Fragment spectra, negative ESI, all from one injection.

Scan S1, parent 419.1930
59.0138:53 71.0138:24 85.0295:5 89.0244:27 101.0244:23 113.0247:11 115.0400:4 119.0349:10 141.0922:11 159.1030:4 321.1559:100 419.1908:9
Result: Ion C19H31O10-, likely [M-H]- of C19H32O10; structure open. (p = 0.86). Collision energy 27.5.
Fragment ions: 419.1908 C19H31O10- precursor | 321.1559 C14H25O8- (loss of C5H6O2) | 141.0922 C8H13O2- | 119.0349 C4H7O4- | 115.0400 C5H7O3- | 113.0247 C5H5O3- | 101.0244 C4H5O3- | 89.0244 C3H5O3- | 85.0295 C4H5O2- | 71.0138 C3H3O2- | 59.0138 C2H3O2-

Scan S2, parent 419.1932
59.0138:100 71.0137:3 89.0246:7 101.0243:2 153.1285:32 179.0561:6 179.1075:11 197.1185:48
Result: A weak lead: FA 11:2;O ester of glucose, C17H28O8, [M+CH3COO]-. (p = 0.67). Collision energy 27.5.
Fragment ions: 197.1185 C11H17O3- | 179.1075 C11H15O2- | 179.0561 C6H11O6- | 153.1285 C10H17O- | 89.0246 C3H5O3- | 59.0138 C2H3O2-

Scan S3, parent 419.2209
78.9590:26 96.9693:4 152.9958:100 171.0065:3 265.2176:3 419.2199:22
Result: A weak lead: LPA 17:2, C20H37O7P, [M-H]-. (p = 0.51). Collision energy 27.5.
Fragment ions: 419.2199 C20H36O7P- precursor | 152.9958 C3H6O5P- | 78.9590 O3P-

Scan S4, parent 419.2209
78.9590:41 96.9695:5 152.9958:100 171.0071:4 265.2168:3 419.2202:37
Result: A weak lead: LPA 17:2, C20H37O7P, [M-H]-. (p = 0.51). Collision energy 27.5.
Fragment ions: 419.2202 C20H36O7P- precursor | 171.0071 C3H8O6P- | 152.9958 C3H6O5P- | 96.9695 H2O4P- | 78.9590 O3P-

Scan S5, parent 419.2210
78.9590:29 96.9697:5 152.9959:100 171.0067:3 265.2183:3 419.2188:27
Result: A weak lead: LPA 17:2, C20H37O7P, [M-H]-. (p = 0.51). Collision energy 27.5.
Fragment ions: 419.2188 C20H36O7P- precursor | 152.9959 C3H6O5P- | 96.9697 H2O4P- | 78.9590 O3P-

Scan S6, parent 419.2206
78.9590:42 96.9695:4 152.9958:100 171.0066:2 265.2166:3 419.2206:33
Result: A weak lead: LPA 17:2, C20H37O7P, [M-H]-. (p = 0.51). Collision energy 27.5.
Fragment ions: 419.2206 C20H36O7P- precursor | 152.9958 C3H6O5P- | 78.9590 O3P-

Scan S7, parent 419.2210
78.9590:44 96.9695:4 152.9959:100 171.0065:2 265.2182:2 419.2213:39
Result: A weak lead: LPA 17:2, C20H37O7P, [M-H]-. (p = 0.51). Collision energy 27.5.
Fragment ions: 419.2213 C20H36O7P- precursor | 152.9959 C3H6O5P- | 96.9695 H2O4P- | 78.9590 O3P-

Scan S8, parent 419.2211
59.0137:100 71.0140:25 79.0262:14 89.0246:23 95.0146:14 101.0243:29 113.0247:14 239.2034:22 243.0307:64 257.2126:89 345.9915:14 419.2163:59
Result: Low-mass fragments fit 113.0247 C5H5O3-, 101.0243 C4H5O3-, 95.0146 C5H3O2-, 89.0246 C3H5O3-, 71.0140 C3H3O2-, 59.0137 C2H3O2-. Commonly read as 89.0246 (lactate), though other structures fit. Collision energy 27.5.

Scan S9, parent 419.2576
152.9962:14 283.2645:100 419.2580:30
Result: [M-H]- of C21H41O6P; a weak lead is CPA(18:0/0:0), CCCCCCCCCCCCCCCCCC(=O)OCC1COP(=O)(O)O1 or something close to it. Class: Glycerophospholipids. (p = 0.59). Collision energy 27.5.
Ranked candidates for C21H41O6P [M-H]-: CPA(18:0/0:0), CCCCCCCCCCCCCCCCCC(=O)OCC1COP(=O)(O)O1: 59% | none of these: 41%
Fragment ions: 419.2580 C21H40O6P- precursor | 283.2645 C18H35O2- (loss of C3H5O4P) | 152.9962 C3H6O5P-

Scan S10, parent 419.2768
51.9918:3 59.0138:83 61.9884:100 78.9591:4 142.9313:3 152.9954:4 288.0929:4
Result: Low-mass fragments fit 59.0138 C2H3O2-. Ranked ion formulas (unconfirmed): C20H39N2O7- (67% of fragment height). Collision energy 27.5.

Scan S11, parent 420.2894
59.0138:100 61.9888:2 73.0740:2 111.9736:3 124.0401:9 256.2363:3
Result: Low-mass fragments fit 59.0138 C2H3O2-. Ranked ion formulas (unconfirmed): C20H42N3O4S- (83% of fragment height); C28H38NO2- (67% of fragment height). Collision energy 27.5.

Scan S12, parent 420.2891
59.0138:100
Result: Low-mass fragments fit 59.0138 C2H3O2-. Ranked ion formulas (unconfirmed): C28H38NO2- (67% of fragment height). Collision energy 27.5.

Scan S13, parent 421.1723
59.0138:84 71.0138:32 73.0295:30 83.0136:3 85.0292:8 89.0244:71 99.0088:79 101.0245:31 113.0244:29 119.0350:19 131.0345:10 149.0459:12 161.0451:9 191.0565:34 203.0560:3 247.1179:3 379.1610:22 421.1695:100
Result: Ion C18H29O11-, likely [M-H]- of C18H30O11; structure open. (p = 0.89). Collision energy 27.5.
Fragment ions: 421.1695 C18H29O11- precursor | 379.1610 C16H27O10- (loss of C2H2O) | 191.0565 C7H11O6- | 161.0451 C6H9O5- | 149.0459 C5H9O5- | 131.0345 C5H7O4- | 119.0350 C4H7O4- | 113.0244 C5H5O3- | 101.0245 C4H5O3- | 99.0088 C4H3O3- | 89.0244 C3H5O3- | 85.0292 C4H5O2- | 73.0295 C3H5O2- | 71.0138 C3H3O2- | 59.0138 C2H3O2-

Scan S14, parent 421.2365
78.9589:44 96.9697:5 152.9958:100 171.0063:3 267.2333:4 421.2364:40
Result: Ion C20H38O7P-, likely [M-H]- of C20H39O7P; structure open. Class: Glycerophospholipids. (p = 0.99). Collision energy 27.5.
Fragment ions: 421.2364 C20H38O7P- precursor | 152.9958 C3H6O5P- | 96.9697 H2O4P- | 78.9589 O3P-

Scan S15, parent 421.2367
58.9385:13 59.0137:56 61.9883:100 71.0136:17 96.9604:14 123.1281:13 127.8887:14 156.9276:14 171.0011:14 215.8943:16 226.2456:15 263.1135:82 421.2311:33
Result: Low-mass fragments fit 71.0136 C3H3O2-, 59.0137 C2H3O2-. Collision energy 27.5.

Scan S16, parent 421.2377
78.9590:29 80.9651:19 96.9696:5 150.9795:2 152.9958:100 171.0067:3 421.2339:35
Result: Ion C20H38O7P-, likely [M-H]- of C20H39O7P; structure open. Class: Glycerophospholipids. (p = 0.99). Collision energy 27.5.
Fragment ions: 421.2339 C20H38O7P- precursor | 152.9958 C3H6O5P- | 96.9696 H2O4P- | 78.9590 O3P-

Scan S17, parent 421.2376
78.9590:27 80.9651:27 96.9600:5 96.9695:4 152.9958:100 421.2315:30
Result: Ion C20H38O7P-, likely [M-H]- of C20H39O7P; structure open. Class: Glycerophospholipids. (p = 0.99). Collision energy 27.5.
Fragment ions: 421.2315 C20H38O7P- precursor | 152.9958 C3H6O5P- | 78.9590 O3P-

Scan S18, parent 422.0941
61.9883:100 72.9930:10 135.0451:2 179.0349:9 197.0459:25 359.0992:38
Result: Ranked ion formulas (unconfirmed): C15H20NO13- (100% of fragment height); C19H21ClN3O4S- (100% of fragment height). Under C15H20NO13-: fragment formulas: 197.0459 C9H9O5-, 179.0349 C9H7O4-, 72.9930 C2HO3-. Collision energy 27.5.

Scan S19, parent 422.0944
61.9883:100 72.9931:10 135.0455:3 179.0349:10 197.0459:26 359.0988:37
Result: Ranked ion formulas (unconfirmed): C15H20NO13- (100% of fragment height); C16H24NO8S2- (100% of fragment height); C19H21ClN3O4S- (100% of fragment height). Under C15H20NO13-: assigned ions: 197.0459 C9H9O5-, 179.0349 C9H7O4-, 72.9931 C2HO3-. Collision energy 27.5.

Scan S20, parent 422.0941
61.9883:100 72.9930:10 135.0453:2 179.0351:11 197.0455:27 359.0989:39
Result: Ranked ion formulas (unconfirmed): C15H20NO13- (100% of fragment height); C19H21ClN3O4S- (100% of fragment height). Under C15H20NO13-: fragment formulas: 197.0455 C9H9O5-, 179.0351 C9H7O4-, 72.9930 C2HO3-. Collision energy 27.5.

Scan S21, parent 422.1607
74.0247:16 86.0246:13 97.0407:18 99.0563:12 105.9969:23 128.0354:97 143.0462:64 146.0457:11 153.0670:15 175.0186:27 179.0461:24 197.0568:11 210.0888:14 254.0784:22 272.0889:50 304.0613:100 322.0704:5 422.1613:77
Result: Ranked ion formulas (unconfirmed): C16H28N3O8S- (100% of fragment height). The first would be C16H29N3O8S as [M-H]-. Under C16H28N3O8S-: fragment formulas: 322.0704 C10H16N3O7S-, 304.0613 C10H14N3O6S-, 272.0889 C10H14N3O6-, 254.0784 C10H12N3O5-, 210.0888 C9H12N3O3-, 197.0568 C8H9N2O4-, 179.0461 C8H7N2O3-, 153.0670 C7H9N2O2-, 146.0457 C5H8NO4-, 143.0462 C5H7N2O3-, 128.0354 C5H6NO3-, 105.9969 C2H4NO2S-, 99.0563 C4H7N2O-, 97.0407 C4H5N2O-, 86.0246 C3H4NO2-, 74.0247 C2H4NO2-. Collision energy 27.5.

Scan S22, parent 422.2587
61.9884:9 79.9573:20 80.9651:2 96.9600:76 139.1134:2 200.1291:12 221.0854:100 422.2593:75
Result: Ranked ion formulas (unconfirmed): C20H40NO6S- (87% of fragment height). The first would be C20H41NO6S as [M-H]-. Under C20H40NO6S-: main product ions: 221.0854 C9H17O4S-, 200.1291 C10H18NO3-, 96.9600 HO4S-. Collision energy 27.5.

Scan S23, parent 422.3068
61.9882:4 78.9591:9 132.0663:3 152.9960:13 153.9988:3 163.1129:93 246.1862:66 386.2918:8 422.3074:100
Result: Ion C28H40NO2-, likely [M-H]- of C28H41NO2; structure open. Class: Benzene and substituted derivatives. (p = 0.87). Collision energy 27.5.
Fragment ions: 422.3074 C28H40NO2- precursor | 246.1862 C16H24NO- (loss of C12H16O) | 163.1129 C11H15O-

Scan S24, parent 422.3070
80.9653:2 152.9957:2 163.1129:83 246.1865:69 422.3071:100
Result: Ranked ion formulas (unconfirmed): C28H40NO2- (82% of fragment height). The first would be C28H41NO2 as [M-H]-. Under C28H40NO2-: main product ions: 246.1865 C16H24NO-, 163.1129 C11H15O-. Collision energy 27.5.

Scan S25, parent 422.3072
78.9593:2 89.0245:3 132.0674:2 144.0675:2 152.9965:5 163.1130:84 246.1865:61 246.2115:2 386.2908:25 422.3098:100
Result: Ranked ion formulas (unconfirmed): C28H40NO2- (51% of fragment height). The first would be C28H41NO2 as [M-H]-. Under C28H40NO2-: fragment formulas: 246.1865 C16H24NO-, 163.1130 C11H15O-. Collision energy 27.5.

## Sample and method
Organism listed for the study: Coptis chinensis
Acquired on: Q Exactive
Title: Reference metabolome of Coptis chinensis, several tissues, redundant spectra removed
